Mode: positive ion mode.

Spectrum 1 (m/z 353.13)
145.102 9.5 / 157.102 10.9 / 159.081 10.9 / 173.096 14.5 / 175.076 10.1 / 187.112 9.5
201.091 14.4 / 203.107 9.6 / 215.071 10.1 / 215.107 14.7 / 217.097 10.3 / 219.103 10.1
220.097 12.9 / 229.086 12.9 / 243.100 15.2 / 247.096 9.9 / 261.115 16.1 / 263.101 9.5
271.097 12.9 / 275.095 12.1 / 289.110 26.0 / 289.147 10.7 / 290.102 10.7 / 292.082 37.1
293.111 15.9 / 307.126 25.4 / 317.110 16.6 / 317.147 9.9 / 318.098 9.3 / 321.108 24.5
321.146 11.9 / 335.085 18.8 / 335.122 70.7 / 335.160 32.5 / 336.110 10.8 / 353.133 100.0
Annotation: Probably not a sample metabolite as such: calcium adduct ion, CaC11H27N3O5S+. (p = 0.59). RT 2.9 min.

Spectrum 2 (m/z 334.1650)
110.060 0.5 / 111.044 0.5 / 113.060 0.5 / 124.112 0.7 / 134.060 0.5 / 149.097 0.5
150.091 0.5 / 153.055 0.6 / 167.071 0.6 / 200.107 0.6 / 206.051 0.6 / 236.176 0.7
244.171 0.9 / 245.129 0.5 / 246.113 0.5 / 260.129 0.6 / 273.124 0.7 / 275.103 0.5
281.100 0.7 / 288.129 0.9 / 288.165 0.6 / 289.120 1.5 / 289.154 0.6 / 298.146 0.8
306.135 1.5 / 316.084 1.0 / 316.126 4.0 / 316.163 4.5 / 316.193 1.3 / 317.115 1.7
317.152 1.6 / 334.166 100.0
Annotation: Small ions: 167.071 C9H11O3+, 150.091 C9H12NO+, 149.097 C10H13O+, 124.112 C8H14N+, 113.060 C6H9O2+, 111.044 C6H7O2+, 110.060 C6H8NO+. RT 2.9 min.

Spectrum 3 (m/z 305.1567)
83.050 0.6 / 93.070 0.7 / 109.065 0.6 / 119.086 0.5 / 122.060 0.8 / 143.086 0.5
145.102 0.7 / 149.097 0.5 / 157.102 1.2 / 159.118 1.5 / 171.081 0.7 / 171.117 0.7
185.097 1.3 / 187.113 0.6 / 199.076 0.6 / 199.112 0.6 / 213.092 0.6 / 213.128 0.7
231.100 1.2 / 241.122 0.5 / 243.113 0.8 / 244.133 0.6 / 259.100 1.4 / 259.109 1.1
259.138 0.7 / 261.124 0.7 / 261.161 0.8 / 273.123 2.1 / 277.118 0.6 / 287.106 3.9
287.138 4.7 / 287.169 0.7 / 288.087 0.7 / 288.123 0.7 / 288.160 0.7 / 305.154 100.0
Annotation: Small ions: 171.117 C13H15+, 143.086 C11H11+, 122.060 C7H8NO+, 119.086 C9H11+, 109.065 C7H9O+, 93.070 C7H9+, 83.050 C5H7O+. RT 2.9 min.

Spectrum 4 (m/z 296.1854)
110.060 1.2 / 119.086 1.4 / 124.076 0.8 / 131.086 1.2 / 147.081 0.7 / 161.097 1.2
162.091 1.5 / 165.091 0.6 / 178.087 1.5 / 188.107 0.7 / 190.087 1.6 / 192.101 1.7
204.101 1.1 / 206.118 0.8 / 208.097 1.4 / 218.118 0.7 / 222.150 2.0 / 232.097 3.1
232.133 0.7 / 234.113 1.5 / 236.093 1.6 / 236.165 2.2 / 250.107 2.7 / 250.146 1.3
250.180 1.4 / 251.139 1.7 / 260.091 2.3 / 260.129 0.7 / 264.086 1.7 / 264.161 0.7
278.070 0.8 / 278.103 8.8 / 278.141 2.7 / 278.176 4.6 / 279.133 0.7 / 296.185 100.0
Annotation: Small ions: 131.086 C10H11+, 124.076 C7H10NO+, 119.086 C9H11+, 110.060 C6H8NO+. RT 2.9 min.

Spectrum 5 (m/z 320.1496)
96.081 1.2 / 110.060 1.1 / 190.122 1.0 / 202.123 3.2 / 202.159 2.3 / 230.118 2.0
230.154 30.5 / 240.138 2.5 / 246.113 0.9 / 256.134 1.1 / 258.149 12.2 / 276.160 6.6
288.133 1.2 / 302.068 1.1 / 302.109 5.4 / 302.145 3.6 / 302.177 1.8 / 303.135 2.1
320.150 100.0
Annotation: Unassigned. RT 2.8 min.

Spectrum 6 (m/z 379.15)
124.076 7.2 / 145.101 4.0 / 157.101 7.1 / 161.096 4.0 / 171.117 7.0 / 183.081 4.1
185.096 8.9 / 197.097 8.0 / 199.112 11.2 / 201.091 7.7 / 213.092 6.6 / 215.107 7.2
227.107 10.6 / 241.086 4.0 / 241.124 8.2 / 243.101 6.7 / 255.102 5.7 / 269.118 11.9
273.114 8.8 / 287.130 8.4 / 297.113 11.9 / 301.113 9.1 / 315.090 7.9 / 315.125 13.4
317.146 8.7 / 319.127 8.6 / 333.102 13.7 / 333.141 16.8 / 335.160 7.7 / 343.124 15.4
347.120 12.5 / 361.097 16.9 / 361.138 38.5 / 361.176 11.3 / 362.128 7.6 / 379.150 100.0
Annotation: Small ions: 171.117 C13H15+, 145.101 C11H13+, 124.076 C7H10NO+. RT 3.0 min.

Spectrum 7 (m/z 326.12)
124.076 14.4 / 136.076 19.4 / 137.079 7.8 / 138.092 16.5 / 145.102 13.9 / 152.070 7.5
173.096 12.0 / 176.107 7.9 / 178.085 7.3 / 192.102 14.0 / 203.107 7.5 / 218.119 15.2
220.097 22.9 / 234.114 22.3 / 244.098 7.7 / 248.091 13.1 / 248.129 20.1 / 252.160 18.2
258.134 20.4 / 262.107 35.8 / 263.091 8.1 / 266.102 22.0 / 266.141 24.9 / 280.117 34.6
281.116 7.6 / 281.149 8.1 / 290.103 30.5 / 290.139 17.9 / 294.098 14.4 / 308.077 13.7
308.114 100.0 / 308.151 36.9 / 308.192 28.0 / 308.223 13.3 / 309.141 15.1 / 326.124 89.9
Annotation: Small ions: 152.070 C8H10NO2+, 145.102 C11H13+, 138.092 C8H12NO+, 136.076 C8H10NO+, 124.076 C7H10NO+. RT 2.9 min.

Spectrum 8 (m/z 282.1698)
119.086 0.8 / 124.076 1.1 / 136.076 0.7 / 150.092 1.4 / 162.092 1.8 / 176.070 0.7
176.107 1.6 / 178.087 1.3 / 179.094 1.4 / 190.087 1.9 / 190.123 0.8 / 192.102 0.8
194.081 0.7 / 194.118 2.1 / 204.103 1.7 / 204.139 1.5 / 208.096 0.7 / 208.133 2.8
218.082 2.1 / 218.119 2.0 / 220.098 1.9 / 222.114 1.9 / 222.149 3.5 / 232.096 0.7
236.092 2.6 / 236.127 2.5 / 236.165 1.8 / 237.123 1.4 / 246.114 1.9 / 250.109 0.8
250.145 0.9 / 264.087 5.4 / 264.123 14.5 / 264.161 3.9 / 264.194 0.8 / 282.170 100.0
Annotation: Small ions: 150.092 C9H12NO+, 124.076 C7H10NO+, 119.086 C9H11+. RT 3.0 min.

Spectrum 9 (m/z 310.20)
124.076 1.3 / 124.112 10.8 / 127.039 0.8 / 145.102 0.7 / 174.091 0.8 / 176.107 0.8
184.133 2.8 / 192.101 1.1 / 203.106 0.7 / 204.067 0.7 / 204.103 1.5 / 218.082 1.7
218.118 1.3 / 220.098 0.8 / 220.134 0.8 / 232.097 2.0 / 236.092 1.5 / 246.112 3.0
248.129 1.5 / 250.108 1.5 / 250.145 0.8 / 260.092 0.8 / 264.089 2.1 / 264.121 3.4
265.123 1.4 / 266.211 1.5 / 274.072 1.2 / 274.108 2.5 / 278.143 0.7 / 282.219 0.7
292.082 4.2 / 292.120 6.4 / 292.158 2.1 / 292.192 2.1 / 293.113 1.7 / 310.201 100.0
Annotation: Small ions: 145.102 C11H13+, 127.039 C6H7O3+, 124.112 C8H14N+, 124.076 C7H10NO+. RT 2.9 min.

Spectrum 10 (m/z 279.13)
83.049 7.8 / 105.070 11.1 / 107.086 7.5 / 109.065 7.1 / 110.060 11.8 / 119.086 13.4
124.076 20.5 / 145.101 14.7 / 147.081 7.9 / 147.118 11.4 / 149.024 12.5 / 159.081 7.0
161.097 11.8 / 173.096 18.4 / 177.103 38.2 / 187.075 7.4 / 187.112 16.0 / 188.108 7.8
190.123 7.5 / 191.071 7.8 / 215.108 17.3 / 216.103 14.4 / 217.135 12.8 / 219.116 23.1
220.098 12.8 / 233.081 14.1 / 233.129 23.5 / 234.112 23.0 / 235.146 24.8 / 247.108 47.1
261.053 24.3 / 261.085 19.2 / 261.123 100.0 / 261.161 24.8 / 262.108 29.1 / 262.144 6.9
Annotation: Small ions: 124.076 C7H10NO+, 119.086 C9H11+, 110.060 C6H8NO+, 109.065 C7H9O+, 83.049 C5H7O+. RT 3.0 min.

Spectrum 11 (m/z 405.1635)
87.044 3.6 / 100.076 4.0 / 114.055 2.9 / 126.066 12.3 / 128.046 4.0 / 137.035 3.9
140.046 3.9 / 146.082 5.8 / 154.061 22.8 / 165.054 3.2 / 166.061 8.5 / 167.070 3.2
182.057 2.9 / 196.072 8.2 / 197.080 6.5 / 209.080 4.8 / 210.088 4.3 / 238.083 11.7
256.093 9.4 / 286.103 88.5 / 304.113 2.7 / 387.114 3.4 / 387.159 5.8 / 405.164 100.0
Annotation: Small ions: 154.061 C6H8N3O2+, 146.082 C6H12NO3+, 126.066 C5H8N3O+. RT 3.0 min.

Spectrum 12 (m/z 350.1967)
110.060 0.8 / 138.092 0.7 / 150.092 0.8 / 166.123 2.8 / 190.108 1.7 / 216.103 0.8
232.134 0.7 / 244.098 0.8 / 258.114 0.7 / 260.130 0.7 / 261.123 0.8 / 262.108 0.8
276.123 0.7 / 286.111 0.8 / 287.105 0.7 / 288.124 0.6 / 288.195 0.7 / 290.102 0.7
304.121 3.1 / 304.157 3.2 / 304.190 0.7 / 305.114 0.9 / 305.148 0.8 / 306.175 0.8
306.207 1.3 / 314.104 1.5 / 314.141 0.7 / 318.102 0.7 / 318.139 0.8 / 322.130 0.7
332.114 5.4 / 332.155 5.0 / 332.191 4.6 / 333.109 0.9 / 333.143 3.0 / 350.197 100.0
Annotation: Small ions: 166.123 C10H16NO+, 138.092 C8H12NO+, 110.060 C6H8NO+. RT 2.9 min.

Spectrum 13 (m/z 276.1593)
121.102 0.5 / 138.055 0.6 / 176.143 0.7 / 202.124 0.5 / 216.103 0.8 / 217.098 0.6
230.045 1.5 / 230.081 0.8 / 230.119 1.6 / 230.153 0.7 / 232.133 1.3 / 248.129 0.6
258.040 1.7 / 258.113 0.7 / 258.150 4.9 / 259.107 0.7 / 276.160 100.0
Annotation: Not annotated. RT 2.9 min.

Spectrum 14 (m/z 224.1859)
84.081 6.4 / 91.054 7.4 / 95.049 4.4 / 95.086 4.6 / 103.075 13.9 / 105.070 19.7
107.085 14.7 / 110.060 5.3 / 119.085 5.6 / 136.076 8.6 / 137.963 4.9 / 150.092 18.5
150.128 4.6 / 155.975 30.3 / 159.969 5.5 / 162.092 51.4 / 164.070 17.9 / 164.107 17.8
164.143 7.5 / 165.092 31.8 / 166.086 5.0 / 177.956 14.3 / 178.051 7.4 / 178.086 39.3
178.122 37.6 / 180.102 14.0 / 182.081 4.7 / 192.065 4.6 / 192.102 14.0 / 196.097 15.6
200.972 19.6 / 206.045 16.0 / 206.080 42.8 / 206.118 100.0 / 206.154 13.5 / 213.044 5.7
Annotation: Unknown. RT 2.9 min.

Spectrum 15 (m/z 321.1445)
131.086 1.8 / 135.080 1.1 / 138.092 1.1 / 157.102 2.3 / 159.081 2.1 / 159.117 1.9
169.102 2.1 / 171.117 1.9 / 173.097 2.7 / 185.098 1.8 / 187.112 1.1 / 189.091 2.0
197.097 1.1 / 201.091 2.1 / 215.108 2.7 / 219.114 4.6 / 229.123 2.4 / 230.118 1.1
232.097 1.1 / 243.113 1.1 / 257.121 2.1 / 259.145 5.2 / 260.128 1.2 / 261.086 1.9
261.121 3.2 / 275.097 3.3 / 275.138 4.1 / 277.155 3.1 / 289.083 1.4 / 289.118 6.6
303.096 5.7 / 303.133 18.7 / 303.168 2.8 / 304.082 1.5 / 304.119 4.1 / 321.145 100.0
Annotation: Small ions: 171.117 C13H15+, 159.117 C12H15+, 138.092 C8H12NO+, 135.080 C9H11O+, 131.086 C10H11+. RT 2.9 min.

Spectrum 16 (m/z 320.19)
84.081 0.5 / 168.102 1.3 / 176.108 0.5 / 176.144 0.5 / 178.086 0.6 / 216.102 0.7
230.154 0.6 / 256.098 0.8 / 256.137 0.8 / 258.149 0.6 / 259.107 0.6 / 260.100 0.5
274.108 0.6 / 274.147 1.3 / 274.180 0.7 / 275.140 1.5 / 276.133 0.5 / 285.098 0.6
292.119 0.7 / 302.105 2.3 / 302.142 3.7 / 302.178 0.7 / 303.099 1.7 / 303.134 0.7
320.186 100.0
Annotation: Small ions: 84.081 C5H10N+. RT 2.9 min.

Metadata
Source given for the study: environmental samples
Acquired on: Q Exactive
Sample: latitude and longitude as deposited: 34.85 N, 121.45 W; method: C18 reverse phase, positive ESI, Q Exactive; material: seawater dissolved organic matter; extract: PPL solid-phase extraction, methanol elution
Project: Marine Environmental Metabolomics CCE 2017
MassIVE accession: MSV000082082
